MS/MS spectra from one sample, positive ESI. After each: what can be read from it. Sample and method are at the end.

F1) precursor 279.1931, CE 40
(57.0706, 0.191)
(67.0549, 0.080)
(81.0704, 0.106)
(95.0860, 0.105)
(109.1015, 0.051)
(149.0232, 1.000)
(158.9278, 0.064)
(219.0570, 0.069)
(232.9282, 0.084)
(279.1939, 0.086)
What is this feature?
Fragments with one fitting formula: 109.1015 C8H13+, 95.0860 C7H11+, 81.0704 C6H9+, 67.0549 C5H7+, 57.0706 C4H9+. The spectrum may be mixed. Eluted at 7.4 min.

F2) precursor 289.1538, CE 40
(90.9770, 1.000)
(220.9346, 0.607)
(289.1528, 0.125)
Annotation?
Best ion formula, uncertain: C12H27NaO4P+. Some main peaks are unassigned, so the spectrum may be mixed. The spectrum may be mixed. Eluted at 7.4 min.

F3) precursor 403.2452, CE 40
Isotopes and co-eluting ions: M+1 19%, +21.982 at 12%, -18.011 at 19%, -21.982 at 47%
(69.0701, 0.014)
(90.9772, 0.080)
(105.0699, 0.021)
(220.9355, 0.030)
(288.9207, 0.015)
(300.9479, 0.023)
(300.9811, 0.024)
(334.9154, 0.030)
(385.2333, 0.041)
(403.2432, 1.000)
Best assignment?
Fragments with one fitting formula: 105.0699 C8H9+, 69.0701 C5H9+. Eluted at 7.4 min.

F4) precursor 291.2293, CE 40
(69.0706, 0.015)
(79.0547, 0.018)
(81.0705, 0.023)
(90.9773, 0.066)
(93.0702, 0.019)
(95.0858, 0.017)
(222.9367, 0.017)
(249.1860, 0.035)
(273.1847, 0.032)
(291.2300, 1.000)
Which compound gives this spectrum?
Fragments with one fitting formula: 95.0858 C7H11+, 81.0705 C6H9+, 79.0547 C6H7+, 69.0706 C5H9+. The spectrum may be mixed. Eluted at 7.5 min.

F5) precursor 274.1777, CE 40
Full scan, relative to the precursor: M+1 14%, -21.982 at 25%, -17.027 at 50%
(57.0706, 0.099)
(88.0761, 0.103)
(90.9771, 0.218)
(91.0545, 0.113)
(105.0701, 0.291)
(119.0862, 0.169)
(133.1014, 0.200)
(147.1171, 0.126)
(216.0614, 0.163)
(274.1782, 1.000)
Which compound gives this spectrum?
Best ion formula, uncertain: C15H25NNaO2+. Eluted at 7.4 min.
Assigned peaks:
274.1782 C15H25NNaO2+ precursor
147.1171 C11H15+ (loss of C4H10NNaO2)
133.1014 C10H13+ (loss of C5H12NNaO2)
119.0862 C9H11+ (loss of C6H14NNaO2)
105.0701 C8H9+ (loss of C7H16NNaO2)
91.0545 C7H7+ (loss of C8H18NNaO2)
88.0761 C4H10NO+ (loss of C11H15NaO)
57.0706 C4H9+

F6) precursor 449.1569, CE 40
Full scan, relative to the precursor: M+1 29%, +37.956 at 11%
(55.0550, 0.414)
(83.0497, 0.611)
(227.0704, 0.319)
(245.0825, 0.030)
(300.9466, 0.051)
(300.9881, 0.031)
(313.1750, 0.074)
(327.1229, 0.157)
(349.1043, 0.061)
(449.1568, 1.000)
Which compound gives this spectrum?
Tentatively Calipteryxin, CC=C(C)C(=O)OC1C(OC(=O)C=C(C)C)c2c(ccc3ccc(=O)oc23)OC1(C)C or a related isomer (C24H26O7, [M+Na]+). Eluted at 7.4 min.
Assigned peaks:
449.1568 C24H26NaO7+ precursor
327.1229 C19H19O5+ (loss of C5H7NaO2)
245.0825 C14H13O4+
227.0704 C14H11O3+
83.0497 C5H7O+
55.0550 C4H7+
Chance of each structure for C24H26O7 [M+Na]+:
CC=C(C)C(=O)OC1c2c(ccc3ccc(=O)oc23)OC(C)(C)C1OC(=O)C(C)=CC: 0.17
CC(C)=CC(=O)OC1c2c(ccc3ccc(=O)oc23)OC(C)(C)C1OC(=O)C=C(C)C: 0.13
Calipteryxin, CC=C(C)C(=O)OC1C(OC(=O)C=C(C)C)c2c(ccc3ccc(=O)oc23)OC1(C)C: 0.10
Decursidin, CC(C)=CC(=O)OC1c2cc3ccc(=O)oc3cc2OC(C)(C)C1OC(=O)C=C(C)C: 0.04
CCC=CC(=O)OC1c2c(ccc3ccc(=O)oc23)OC(C)(C)C1OC(=O)C=CCC: 0.04
none of these: 0.52

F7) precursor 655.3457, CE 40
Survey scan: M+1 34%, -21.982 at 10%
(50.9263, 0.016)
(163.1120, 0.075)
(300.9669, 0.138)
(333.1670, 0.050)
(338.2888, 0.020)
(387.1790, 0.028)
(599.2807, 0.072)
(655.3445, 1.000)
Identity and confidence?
Best ion formula, uncertain: C35H52NaO10+. A better scan would help confirm this. Eluted at 7.4 min.

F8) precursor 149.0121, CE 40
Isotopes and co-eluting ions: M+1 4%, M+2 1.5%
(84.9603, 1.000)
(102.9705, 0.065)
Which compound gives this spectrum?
Likely inorganic or metal-containing ion. Eluted at 7.4 min.

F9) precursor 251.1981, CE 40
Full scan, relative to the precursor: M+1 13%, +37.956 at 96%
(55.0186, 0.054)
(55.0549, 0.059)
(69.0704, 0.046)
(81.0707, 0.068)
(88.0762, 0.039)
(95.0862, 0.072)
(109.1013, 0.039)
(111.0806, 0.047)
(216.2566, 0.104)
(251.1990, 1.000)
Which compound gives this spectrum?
Fragments with one fitting formula: 88.0762 C4H10NO+, 69.0704 C5H9+, 55.0549 C4H7+. Eluted at 7.5 min.

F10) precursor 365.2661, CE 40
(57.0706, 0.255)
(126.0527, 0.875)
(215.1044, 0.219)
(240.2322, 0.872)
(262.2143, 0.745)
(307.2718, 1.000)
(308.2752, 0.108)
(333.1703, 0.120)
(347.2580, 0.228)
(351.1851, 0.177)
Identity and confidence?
Fragments with one fitting formula: 57.0706 C4H9+. The spectrum may be mixed. Eluted at 7.4 min.

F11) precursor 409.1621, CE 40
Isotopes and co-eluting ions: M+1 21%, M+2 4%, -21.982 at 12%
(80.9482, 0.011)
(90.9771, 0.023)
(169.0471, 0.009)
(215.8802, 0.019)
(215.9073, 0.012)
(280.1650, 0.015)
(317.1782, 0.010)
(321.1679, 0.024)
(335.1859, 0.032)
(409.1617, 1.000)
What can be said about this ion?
Unassigned. Eluted at 7.4 min.

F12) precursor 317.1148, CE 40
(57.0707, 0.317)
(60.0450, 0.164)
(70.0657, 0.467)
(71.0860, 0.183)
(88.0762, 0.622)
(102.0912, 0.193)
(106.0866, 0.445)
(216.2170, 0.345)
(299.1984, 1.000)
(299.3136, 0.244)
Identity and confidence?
Fragments with one fitting formula: 106.0866 C4H12NO2+, 102.0912 C5H12NO+, 88.0762 C4H10NO+, 71.0860 C5H11+, 70.0657 C4H8N+, 60.0450 C2H6NO+. The spectrum may be mixed. Eluted at 7.5 min.

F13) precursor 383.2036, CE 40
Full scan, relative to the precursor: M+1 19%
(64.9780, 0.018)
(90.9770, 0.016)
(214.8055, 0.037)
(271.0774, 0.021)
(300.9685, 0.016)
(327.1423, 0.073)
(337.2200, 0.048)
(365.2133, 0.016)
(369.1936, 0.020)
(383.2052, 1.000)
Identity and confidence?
Tentatively Tributyl citrate, CCCCOC(=O)CC(O)(CC(=O)OCCCC)C(=O)OCCCC (C18H32O7, [M+Na]+). Eluted at 7.5 min.

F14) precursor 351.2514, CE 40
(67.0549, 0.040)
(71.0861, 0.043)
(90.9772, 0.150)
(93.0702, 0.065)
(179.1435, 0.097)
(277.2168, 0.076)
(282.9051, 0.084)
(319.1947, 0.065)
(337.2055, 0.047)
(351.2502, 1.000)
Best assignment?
Fragments with one fitting formula: 93.0702 C7H9+, 71.0861 C5H11+, 67.0549 C5H7+. The spectrum may be mixed. Eluted at 7.4 min.

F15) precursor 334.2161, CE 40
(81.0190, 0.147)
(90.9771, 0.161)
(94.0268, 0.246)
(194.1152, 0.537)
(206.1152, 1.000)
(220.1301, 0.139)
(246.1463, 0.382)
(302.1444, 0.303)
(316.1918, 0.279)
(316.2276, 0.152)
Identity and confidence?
No confident match or formula. The spectrum may be mixed. Eluted at 7.4 min.

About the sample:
Source: Triticum aestivum
Acquired on: Thermo Q Exactive HF-X Orbitrap
Extract: 80% methanol
Material: grain
Strain: Zhoumai 22
Method: positive polarity, C18
Run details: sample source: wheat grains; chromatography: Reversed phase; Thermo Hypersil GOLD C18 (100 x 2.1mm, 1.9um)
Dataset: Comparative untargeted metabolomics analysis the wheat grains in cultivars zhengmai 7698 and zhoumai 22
